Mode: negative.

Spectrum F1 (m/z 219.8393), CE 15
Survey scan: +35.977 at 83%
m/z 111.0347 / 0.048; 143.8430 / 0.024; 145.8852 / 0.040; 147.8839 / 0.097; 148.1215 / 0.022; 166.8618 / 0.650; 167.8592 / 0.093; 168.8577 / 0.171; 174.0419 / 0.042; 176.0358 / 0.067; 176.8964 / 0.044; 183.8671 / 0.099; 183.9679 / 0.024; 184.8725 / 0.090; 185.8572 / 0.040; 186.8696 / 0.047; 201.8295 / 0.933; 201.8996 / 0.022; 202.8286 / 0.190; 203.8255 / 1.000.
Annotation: Reads as inorganic or metal-containing ion. (p = 0.80). Retention 500 s.

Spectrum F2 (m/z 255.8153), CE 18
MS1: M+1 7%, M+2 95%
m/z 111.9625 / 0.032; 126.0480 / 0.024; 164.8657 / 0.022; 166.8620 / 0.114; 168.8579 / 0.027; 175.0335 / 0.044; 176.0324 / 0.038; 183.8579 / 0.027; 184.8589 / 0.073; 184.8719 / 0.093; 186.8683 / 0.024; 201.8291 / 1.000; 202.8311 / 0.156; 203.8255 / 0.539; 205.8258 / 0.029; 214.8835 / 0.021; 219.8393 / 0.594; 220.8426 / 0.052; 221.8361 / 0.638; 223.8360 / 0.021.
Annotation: Reads as inorganic or metal-containing ion. (p = 0.80). Retention 547 s.

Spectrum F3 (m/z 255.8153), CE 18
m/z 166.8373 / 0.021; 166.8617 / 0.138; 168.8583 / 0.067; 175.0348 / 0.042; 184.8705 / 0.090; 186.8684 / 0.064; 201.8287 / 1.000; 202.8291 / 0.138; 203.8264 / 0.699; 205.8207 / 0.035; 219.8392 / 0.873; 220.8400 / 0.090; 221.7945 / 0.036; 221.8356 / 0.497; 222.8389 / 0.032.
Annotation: Reads as inorganic or metal-containing ion. (p = 0.80). Retention 522 s.

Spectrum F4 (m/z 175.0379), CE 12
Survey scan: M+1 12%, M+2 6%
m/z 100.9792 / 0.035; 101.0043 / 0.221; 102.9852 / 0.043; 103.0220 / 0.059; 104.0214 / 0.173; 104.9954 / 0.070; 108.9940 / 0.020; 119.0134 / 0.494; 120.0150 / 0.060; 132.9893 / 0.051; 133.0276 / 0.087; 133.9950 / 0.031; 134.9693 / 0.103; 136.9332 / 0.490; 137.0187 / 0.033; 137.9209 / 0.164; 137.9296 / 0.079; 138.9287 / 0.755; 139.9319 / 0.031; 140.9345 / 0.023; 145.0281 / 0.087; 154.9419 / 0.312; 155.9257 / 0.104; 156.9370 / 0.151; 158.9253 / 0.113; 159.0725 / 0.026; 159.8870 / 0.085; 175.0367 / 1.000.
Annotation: Mass differences fit CH2O to 145.0281, C2H2O to 133.0276. Retention 571 s.

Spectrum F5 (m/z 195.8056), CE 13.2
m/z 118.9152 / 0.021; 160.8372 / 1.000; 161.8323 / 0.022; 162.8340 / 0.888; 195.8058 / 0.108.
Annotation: Reads as inorganic or metal-containing ion. (p = 0.80). Retention 567 s.

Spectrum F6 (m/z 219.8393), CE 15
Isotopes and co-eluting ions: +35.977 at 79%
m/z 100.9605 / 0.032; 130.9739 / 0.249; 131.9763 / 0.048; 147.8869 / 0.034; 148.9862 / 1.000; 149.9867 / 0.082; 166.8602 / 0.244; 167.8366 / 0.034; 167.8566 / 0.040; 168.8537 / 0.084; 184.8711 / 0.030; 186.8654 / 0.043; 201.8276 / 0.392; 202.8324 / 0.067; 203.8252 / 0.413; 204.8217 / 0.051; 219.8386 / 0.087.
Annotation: Reads as inorganic or metal-containing ion. (p = 0.80). Retention 547 s.

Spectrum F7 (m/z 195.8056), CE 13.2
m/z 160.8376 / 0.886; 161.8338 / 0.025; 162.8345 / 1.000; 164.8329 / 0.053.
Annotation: Reads as inorganic or metal-containing ion. (p = 0.80). Retention 509 s.

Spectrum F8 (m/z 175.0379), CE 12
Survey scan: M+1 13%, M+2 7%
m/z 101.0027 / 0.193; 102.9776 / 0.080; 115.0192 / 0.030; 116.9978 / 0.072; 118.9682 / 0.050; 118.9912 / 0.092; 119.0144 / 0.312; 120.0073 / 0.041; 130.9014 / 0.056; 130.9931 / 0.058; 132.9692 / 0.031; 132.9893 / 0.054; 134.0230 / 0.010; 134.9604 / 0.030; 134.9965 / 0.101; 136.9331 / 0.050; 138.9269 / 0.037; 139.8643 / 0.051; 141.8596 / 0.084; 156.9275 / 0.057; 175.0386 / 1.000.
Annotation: Tentative composition C10H7O3-. A better scan would help confirm this. Retention 502 s.

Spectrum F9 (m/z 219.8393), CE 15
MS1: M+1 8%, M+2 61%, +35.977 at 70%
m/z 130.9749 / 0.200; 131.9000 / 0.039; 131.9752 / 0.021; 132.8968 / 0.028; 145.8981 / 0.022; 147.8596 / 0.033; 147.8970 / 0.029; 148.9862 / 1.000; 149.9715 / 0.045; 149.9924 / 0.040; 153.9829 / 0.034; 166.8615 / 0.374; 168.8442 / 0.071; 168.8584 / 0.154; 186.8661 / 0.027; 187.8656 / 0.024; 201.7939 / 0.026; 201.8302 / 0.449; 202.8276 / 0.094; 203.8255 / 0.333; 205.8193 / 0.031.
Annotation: Reads as inorganic or metal-containing ion. (p = 0.80). Retention 522 s.

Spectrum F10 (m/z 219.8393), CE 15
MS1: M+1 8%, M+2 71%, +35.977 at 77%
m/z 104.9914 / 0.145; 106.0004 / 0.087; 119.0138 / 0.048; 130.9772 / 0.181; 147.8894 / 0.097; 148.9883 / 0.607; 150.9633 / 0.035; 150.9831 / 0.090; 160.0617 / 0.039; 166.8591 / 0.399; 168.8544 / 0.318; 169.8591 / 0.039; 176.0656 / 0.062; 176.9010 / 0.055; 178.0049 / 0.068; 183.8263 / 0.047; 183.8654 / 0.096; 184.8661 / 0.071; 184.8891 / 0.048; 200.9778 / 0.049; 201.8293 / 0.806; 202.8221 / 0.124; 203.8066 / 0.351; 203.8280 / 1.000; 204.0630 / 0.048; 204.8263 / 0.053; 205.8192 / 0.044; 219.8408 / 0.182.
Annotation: Reads as inorganic or metal-containing ion. (p = 0.80). Retention 558 s.

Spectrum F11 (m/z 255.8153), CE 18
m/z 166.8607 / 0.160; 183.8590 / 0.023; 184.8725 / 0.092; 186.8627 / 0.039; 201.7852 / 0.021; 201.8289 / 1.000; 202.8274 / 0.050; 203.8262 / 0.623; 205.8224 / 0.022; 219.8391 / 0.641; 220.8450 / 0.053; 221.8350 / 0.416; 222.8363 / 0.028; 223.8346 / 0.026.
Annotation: Reads as inorganic or metal-containing ion. (p = 0.80). Retention 489 s.

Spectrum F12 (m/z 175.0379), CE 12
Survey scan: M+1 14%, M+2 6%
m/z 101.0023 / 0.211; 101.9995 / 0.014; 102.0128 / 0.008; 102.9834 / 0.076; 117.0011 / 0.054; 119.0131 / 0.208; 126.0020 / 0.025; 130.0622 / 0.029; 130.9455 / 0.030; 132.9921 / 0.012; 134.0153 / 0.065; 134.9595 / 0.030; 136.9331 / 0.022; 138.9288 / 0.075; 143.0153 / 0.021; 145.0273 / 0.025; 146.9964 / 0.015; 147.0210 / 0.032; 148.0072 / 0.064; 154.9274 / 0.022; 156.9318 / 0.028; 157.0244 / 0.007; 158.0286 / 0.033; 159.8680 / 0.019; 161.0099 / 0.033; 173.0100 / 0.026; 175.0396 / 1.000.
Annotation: Tentative composition C10H7O3-. A better scan would help confirm this. Retention 537 s.

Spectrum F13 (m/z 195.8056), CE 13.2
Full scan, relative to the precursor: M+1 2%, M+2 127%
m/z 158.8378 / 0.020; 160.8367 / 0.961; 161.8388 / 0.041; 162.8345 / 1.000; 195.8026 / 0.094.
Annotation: Reads as inorganic or metal-containing ion. (p = 0.80). Retention 498 s.

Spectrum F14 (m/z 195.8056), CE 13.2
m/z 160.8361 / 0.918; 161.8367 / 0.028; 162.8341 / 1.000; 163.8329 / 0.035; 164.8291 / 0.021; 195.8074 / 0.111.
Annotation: Reads as inorganic or metal-containing ion. (p = 0.80). Retention 532 s.

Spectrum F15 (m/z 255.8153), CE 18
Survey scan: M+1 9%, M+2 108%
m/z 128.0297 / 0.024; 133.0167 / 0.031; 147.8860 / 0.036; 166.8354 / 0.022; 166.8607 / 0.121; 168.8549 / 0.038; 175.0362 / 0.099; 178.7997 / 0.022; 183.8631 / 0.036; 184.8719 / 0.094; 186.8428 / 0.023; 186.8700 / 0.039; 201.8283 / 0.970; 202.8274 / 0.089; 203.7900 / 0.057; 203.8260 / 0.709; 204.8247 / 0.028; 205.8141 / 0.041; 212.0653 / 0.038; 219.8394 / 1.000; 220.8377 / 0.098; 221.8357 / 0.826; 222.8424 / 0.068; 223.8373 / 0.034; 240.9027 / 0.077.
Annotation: Reads as inorganic or metal-containing ion. (p = 0.80). Retention 559 s.

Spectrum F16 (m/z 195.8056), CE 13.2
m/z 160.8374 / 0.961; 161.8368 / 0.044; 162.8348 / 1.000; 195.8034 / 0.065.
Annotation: Reads as inorganic or metal-containing ion. (p = 0.80). Retention 555 s.

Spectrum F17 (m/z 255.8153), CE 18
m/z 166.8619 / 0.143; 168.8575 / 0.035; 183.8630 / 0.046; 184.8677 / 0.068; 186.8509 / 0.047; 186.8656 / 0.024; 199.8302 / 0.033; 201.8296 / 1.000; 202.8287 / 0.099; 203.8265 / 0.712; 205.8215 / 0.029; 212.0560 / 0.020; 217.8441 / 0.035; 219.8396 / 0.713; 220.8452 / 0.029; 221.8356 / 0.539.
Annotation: Reads as inorganic or metal-containing ion. (p = 0.80). Retention 500 s.

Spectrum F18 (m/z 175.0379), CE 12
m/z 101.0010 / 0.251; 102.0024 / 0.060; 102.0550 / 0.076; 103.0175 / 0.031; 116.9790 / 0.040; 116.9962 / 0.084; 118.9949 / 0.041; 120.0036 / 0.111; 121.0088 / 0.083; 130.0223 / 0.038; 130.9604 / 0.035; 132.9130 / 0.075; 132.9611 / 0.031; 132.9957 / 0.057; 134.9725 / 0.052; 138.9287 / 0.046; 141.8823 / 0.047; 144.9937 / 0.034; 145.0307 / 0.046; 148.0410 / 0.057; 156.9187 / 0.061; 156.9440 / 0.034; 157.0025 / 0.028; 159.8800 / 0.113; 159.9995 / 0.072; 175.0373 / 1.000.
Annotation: Tentative composition C10H7O3-. A better scan would help confirm this. Retention 513 s.

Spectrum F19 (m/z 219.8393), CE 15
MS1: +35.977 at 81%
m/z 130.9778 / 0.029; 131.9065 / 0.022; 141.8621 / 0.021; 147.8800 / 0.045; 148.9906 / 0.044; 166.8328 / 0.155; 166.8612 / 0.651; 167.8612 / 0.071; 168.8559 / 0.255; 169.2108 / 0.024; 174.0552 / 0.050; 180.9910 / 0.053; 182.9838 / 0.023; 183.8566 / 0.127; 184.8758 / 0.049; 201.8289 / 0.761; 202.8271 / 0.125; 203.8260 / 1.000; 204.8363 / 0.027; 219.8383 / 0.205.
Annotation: Reads as inorganic or metal-containing ion. (p = 0.80). Retention 511 s.

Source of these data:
Sample origin: Homo sapiens
Instrument: Agilent 6550 QTOF
Preparation in this study: Chloroform-methanol (2:1) extraction split into aqueous and organic fractions, reconstituted in methanol-water with reserpine internal standard; HILIC and RPLC on Agilent 6550 Q-TOF, positive and negative ionization.
Method: HILIC negative mode
Material: follicular fluid
Sample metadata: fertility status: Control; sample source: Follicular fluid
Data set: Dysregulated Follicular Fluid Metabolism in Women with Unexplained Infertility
